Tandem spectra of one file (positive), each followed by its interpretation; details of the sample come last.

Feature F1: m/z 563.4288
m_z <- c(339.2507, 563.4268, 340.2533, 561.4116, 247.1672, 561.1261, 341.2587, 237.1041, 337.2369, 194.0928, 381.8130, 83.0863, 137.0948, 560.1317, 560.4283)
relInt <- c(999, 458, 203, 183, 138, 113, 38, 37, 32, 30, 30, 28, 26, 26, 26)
Best ion formula, uncertain: C32H60NaO6+. Eluted at 542 s.
Assigned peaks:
- 563.4268: C32H60NaO6+ precursor
- 339.2507: C18H36NaO4+
- 247.1672: C14H24NaO2+

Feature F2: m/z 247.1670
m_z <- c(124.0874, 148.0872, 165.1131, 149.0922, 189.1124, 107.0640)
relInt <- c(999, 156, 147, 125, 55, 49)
Best ion formula, uncertain: C12H19N6+. Eluted at 542 s.
Assigned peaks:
- 165.1131: C8H13N4+ (loss of C4H6N2)
- 148.0872: C8H10N3+ (loss of C4H9N3)
- 124.0874: C6H10N3+

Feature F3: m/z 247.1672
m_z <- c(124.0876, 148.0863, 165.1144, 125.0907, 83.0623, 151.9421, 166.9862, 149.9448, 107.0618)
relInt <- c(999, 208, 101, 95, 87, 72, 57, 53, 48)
Best ion formula, uncertain: C12H19N6+. A better scan would help confirm this. Eluted at 544 s.
Assigned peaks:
- 165.1144: C8H13N4+ (loss of C4H6N2)
- 148.0863: C8H10N3+ (loss of C4H9N3)
- 124.0876: C6H10N3+

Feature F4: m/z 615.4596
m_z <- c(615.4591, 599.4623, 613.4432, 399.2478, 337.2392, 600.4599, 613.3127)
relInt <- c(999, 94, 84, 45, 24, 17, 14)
Best ion formula, uncertain: C36H64NaO6+. A better scan would help confirm this. Eluted at 549 s.

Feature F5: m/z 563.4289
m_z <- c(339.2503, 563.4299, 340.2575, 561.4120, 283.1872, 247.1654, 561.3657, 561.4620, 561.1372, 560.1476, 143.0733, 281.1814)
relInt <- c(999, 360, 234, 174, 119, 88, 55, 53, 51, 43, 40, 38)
Best ion formula, uncertain: C32H60NaO6+. Eluted at 554 s.
Assigned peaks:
- 563.4299: C32H60NaO6+ precursor
- 339.2503: C18H36NaO4+
- 283.1872: C14H28NaO4+

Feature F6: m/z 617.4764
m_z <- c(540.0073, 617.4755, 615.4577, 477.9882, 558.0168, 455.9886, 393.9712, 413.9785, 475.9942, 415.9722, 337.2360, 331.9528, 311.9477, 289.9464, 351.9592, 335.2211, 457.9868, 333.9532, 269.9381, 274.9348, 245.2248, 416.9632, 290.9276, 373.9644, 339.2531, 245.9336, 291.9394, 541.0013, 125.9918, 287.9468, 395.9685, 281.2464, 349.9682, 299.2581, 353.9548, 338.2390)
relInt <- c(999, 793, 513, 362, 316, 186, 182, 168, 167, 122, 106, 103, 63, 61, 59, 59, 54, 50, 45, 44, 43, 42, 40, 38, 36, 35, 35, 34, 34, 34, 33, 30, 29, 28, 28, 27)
Best ion formula, uncertain: C36H66NaO6+. A better scan would help confirm this. Some main peaks are unassigned, so the spectrum may be mixed. Eluted at 560 s.

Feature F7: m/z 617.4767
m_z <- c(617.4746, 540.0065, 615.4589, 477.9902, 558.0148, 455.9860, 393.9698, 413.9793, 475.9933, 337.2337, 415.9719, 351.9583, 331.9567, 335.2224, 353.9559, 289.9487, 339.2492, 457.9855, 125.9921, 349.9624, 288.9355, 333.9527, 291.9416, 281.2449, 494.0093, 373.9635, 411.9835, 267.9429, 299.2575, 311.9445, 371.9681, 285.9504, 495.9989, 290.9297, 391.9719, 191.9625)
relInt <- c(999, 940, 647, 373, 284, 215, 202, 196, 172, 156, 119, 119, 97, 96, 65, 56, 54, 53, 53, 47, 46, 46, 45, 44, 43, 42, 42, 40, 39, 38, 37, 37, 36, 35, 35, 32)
Best ion formula, uncertain: C36H66NaO6+. A better scan would help confirm this. Some main peaks are unassigned, so the spectrum may be mixed. Eluted at 562 s.

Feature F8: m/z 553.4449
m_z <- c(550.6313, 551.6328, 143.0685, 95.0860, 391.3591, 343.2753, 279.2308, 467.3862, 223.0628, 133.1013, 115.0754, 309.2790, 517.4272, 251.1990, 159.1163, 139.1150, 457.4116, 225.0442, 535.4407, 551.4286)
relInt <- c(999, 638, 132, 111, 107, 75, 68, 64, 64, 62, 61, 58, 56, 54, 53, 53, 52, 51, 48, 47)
By mass alone: 133.1013 C10H13+, 115.0754 C6H11O2+, 95.0860 C7H11+. No confident formula. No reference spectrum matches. Eluted at 567 s.

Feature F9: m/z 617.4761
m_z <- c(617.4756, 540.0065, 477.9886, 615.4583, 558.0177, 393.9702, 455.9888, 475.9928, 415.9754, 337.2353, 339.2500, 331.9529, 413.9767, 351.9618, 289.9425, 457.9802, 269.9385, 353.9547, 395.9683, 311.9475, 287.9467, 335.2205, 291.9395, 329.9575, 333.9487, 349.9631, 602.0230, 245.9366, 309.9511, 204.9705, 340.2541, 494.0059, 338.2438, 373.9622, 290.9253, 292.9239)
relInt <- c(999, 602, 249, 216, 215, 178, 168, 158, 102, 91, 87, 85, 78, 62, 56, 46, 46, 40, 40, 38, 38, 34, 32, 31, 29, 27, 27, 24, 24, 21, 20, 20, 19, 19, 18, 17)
Best ion formula, uncertain: C36H66NaO6+. A better scan would help confirm this. Some main peaks are unassigned, so the spectrum may be mixed. Eluted at 568 s.

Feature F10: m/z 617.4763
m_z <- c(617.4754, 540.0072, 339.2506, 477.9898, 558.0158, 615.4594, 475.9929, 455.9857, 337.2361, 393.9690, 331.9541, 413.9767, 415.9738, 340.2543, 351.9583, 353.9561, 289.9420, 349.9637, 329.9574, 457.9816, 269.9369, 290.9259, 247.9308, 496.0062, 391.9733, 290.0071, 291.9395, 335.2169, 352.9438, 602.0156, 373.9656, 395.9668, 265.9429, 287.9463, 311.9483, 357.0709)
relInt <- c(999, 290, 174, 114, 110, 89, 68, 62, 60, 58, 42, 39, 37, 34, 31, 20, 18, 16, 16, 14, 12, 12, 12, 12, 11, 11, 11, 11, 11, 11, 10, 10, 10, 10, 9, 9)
Best ion formula, uncertain: C36H66NaO6+. A better scan would help confirm this. Eluted at 570 s.

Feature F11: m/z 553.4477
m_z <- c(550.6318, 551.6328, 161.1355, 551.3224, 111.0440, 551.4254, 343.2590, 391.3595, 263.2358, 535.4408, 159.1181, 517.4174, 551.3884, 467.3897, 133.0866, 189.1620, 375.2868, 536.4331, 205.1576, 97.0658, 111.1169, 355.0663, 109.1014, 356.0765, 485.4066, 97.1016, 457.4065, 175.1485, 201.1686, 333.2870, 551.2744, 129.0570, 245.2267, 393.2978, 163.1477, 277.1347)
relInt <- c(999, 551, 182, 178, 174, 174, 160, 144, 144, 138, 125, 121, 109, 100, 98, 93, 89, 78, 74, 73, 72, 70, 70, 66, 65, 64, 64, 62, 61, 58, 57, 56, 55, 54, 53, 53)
By mass alone: 163.1477 C12H19+, 133.0866 C6H13O3+, 111.1169 C8H15+, 111.0440 C6H7O2+, 109.1014 C8H13+, 97.1016 C7H13+. No confident formula. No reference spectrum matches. Eluted at 572 s.

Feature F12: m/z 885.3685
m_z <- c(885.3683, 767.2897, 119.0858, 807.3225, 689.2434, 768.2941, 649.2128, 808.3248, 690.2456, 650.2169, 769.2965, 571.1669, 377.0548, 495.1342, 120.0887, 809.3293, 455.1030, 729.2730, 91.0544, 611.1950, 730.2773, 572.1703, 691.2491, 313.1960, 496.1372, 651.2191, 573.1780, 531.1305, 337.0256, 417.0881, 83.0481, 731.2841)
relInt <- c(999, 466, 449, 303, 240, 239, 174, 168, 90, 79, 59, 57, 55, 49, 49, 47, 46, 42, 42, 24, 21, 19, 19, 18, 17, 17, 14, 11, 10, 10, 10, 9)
Precursor loses C6H6 to 807.3225. By mass alone: 119.0858 C9H11+, 91.0544 C7H7+. No confident formula. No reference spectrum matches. Eluted at 575 s.

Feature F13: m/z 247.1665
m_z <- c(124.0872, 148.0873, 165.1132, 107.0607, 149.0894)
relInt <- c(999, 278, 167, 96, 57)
Best ion formula, uncertain: C12H19N6+. Eluted at 577 s.
Assigned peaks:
- 165.1132: C8H13N4+ (loss of C4H6N2)
- 148.0873: C8H10N3+ (loss of C4H9N3)
- 124.0872: C6H10N3+
- 107.0607: C6H7N2+

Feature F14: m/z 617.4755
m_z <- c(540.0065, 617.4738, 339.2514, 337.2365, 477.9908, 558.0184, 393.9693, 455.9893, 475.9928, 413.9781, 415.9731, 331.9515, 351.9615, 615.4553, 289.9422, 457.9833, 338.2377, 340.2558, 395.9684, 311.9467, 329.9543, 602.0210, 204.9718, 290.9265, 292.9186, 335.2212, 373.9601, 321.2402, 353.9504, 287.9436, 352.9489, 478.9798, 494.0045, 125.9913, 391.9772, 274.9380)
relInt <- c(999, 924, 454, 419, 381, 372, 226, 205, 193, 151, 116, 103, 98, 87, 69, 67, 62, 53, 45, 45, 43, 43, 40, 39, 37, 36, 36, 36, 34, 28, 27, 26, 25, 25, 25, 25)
Best ion formula, uncertain: C36H66NaO6+. A better scan would help confirm this. Some main peaks are unassigned, so the spectrum may be mixed. Eluted at 580 s.

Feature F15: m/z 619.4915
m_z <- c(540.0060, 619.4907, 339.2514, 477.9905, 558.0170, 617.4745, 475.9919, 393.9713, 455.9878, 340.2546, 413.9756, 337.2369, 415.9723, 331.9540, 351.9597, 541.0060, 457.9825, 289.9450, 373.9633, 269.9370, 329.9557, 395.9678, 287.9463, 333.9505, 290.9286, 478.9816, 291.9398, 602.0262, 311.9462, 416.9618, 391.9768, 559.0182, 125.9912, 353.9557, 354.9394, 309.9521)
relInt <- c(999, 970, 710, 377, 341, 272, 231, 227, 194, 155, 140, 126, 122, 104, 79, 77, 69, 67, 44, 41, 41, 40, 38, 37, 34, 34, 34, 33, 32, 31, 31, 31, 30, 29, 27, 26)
Best ion formula, uncertain: C36H68NaO6+. Another ion of the same compound would help confirm this. Some main peaks are unassigned, so the spectrum may be mixed. Eluted at 585 s.

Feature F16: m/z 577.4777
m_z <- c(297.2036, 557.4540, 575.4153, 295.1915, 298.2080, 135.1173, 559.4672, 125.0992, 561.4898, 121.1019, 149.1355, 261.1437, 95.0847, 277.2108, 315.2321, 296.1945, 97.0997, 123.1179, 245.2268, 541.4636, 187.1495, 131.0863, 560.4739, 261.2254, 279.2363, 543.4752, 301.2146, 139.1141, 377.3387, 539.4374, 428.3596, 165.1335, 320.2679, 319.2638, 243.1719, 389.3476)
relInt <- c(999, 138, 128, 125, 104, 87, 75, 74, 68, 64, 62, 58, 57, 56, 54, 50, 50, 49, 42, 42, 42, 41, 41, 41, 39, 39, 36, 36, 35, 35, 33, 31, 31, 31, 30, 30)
Tentative formulas, best first: C31H65N2O7+ (score 0.59, explains 57%). Top candidate: [M+H]+ of C31H64N2O7. If C31H65N2O7+: assigned ions: 559.4672 C31H63N2O6+, 315.2321 C21H31O2+, 297.2036 C12H29N2O6+, 295.1915 C17H27O4+, 261.1437 C11H21N2O5+, 245.2268 C18H29+, 135.1173 C10H15+, 131.0863 C10H11+, 123.1179 C9H15+, 121.1019 C9H13+, 95.0847 C7H11+. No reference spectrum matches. Eluted at 588 s.

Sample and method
Source: Homo sapiens
Instrument: maXis
Extract: ethanol-water (9:1)
Material: blood plasma
Clinical group: HIV infection
Method: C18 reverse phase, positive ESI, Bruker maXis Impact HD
Rerun: yes
Data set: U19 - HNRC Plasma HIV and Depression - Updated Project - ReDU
